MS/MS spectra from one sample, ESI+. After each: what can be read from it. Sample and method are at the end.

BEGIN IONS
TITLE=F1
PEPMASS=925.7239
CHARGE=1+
925.726 100 C59H98NaO6+ (precursor)
81.071 41 C6H9+
67.055 35 C5H7+
95.086 30 C7H11+
74.097 27
93.071 19 C7H9+
79.055 16 C6H7+
627.526 15
109.102 13 C8H13+
91.055 13 C7H7+
626.520 12
121.102 11 C9H13+
601.513 10
69.071 10 C5H9+
END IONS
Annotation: Tentative composition C59H98NaO6+. Elutes at 16.0 min.

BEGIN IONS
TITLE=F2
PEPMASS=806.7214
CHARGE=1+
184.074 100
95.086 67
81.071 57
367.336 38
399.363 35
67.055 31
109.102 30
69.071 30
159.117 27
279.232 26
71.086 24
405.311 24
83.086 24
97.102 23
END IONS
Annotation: By mass alone: 159.117 C12H15+, 109.102 C8H13+, 97.102 C7H13+, 95.086 C7H11+, 83.086 C6H11+, 81.071 C6H9+, 71.086 C5H11+, 69.071 C5H9+, 67.055 C5H7+. Elutes at 16.0 min.

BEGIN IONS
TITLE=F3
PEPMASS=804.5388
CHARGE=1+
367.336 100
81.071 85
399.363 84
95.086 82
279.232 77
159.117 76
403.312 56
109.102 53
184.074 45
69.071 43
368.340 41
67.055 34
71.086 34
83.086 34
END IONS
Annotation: By mass alone: 109.102 C8H13+, 95.086 C7H11+, 83.086 C6H11+, 81.071 C6H9+, 71.086 C5H11+, 69.071 C5H9+, 67.055 C5H7+. Elutes at 16.0 min.

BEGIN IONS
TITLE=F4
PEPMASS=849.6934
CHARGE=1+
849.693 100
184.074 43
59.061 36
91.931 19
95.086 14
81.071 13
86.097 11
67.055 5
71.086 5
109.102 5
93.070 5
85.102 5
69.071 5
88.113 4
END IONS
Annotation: By mass alone: 109.102 C8H13+, 95.086 C7H11+, 93.070 C7H9+, 88.113 C5H14N+, 86.097 C5H12N+, 85.102 C6H13+, 81.071 C6H9+, 71.086 C5H11+, 69.071 C5H9+, 67.055 C5H7+, 59.061 C2H7N2+. Elutes at 16.0 min.

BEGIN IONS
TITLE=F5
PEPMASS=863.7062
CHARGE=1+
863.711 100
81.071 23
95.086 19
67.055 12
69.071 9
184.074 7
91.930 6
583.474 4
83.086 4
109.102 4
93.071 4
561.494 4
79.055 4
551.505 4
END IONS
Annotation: By mass alone: 109.102 C8H13+, 95.086 C7H11+, 93.071 C7H9+, 83.086 C6H11+, 81.071 C6H9+, 79.055 C6H7+, 69.071 C5H9+, 67.055 C5H7+. Elutes at 16.0 min.

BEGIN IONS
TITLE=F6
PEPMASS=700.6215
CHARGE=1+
143.016 100 C6H7O2S+
55.019 55 C3H3O+
89.006 48 C3H5OS+
413.309 42
115.022 30 C5H7OS+
73.029 13 C3H5O2+
161.027 10
683.598 7
414.312 5
184.074 3
59.050 3
431.319 3
71.086 2
85.102 2
END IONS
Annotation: Tentative composition C42H86NO4S+. (p = 0.58). Elutes at 16.0 min.
Structure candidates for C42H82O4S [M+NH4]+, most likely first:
  CC(C)CCCCCCCCCCCCCCCOC(=O)CCSCCC(=O)OCCCCCCCCCCCCCCCC(C)C, p=20%
  octadecyl 3-(3-octadecoxy-3-oxopropyl)sulfanylpropanoate, CCCCCCCCCCCCCCCCCCOC(=O)CCSCCC(=O)OCCCCCCCCCCCCCCCCCC, p=11%
  CCCCCCCCC(CCCCCCCC)COC(=O)CCSCCC(=O)OCC(CCCCCCCC)CCCCCCCC, p=7%
  none of these, p=62%

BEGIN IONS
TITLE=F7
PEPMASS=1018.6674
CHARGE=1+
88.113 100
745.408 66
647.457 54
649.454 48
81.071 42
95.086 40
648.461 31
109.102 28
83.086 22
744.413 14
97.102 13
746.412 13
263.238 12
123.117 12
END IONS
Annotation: By mass alone: 123.117 C9H15+, 109.102 C8H13+, 97.102 C7H13+, 95.086 C7H11+, 88.113 C5H14N+, 83.086 C6H11+, 81.071 C6H9+. Elutes at 16.0 min.

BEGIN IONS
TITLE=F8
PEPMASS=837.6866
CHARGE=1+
184.074 100
837.690 98 C47H95N2NaO6P+ (precursor)
86.097 61 C5H12N+
91.933 41
146.982 34
59.061 28 C2H7N2+
654.616 26
81.071 21 C6H9+
95.086 18 C7H11+
399.361 18
367.334 17
159.117 11 C12H15+
109.102 10 C8H13+
778.603 9
END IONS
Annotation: Tentative composition C47H95N2NaO6P+. This ion alone may not settle the call. (p = 0.77). Elutes at 16.0 min.

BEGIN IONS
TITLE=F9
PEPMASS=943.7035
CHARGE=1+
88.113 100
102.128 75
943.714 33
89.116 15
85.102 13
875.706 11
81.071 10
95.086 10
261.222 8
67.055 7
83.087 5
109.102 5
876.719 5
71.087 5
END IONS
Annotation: By mass alone: 109.102 C8H13+, 102.128 C6H16N+, 95.086 C7H11+, 88.113 C5H14N+, 85.102 C6H13+, 83.087 C6H11+, 81.071 C6H9+, 67.055 C5H7+. Elutes at 16.0 min.

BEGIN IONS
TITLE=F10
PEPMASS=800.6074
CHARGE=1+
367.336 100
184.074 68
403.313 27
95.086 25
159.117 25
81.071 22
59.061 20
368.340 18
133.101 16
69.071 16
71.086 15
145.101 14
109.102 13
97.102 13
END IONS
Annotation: By mass alone: 145.101 C11H13+, 133.101 C10H13+, 109.102 C8H13+, 97.102 C7H13+, 95.086 C7H11+, 81.071 C6H9+, 71.086 C5H11+, 69.071 C5H9+, 59.061 C2H7N2+. Elutes at 16.1 min.

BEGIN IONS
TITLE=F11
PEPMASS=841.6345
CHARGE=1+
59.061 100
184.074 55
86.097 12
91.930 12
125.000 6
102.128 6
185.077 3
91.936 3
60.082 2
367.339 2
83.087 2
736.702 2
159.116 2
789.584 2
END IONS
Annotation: By mass alone: 102.128 C6H16N+, 86.097 C5H12N+, 59.061 C2H7N2+. Elutes at 16.1 min.

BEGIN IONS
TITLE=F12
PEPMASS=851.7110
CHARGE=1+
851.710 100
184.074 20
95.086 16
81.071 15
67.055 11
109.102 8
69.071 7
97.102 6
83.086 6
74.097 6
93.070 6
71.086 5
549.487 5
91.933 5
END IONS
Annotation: By mass alone: 109.102 C8H13+, 97.102 C7H13+, 95.086 C7H11+, 93.070 C7H9+, 83.086 C6H11+, 81.071 C6H9+, 74.097 C4H12N+, 71.086 C5H11+, 69.071 C5H9+, 67.055 C5H7+. Elutes at 16.1 min.

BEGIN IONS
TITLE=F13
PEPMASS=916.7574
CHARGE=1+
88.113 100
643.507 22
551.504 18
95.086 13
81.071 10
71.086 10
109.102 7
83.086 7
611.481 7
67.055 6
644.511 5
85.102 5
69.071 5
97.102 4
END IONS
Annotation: By mass alone: 109.102 C8H13+, 95.086 C7H11+, 88.113 C5H14N+, 85.102 C6H13+, 83.086 C6H11+, 81.071 C6H9+, 71.086 C5H11+, 67.055 C5H7+. Elutes at 16.1 min.

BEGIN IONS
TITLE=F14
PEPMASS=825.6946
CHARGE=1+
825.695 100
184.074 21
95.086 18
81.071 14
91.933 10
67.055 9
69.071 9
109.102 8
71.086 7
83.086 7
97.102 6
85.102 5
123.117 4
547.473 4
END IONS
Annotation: By mass alone: 109.102 C8H13+, 97.102 C7H13+, 95.086 C7H11+, 85.102 C6H13+, 83.086 C6H11+, 81.071 C6H9+, 71.086 C5H11+, 69.071 C5H9+, 67.055 C5H7+. Elutes at 16.1 min.

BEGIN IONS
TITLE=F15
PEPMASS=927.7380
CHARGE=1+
927.742 100 C59H100NaO6+ (precursor)
74.097 33
81.071 10 C6H9+
67.055 9 C5H7+
95.086 8 C7H11+
91.055 7 C7H7+
93.071 5 C7H9+
69.071 5 C5H9+
105.071 5 C8H9+
103.085 4
79.055 4 C6H7+
121.102 4 C9H13+
647.506 4
83.086 3 C6H11+
END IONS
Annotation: Tentative composition C59H100NaO6+. (p = 0.54). Elutes at 16.1 min.

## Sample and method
Sample origin: Homo sapiens
Acquired on: Q-Exactive
Preparation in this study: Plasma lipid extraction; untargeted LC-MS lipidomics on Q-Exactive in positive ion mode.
Material: plasma
Method: positive mode LC-MS, Q-Exactive
Clinical group: early-stage lung cancer
Data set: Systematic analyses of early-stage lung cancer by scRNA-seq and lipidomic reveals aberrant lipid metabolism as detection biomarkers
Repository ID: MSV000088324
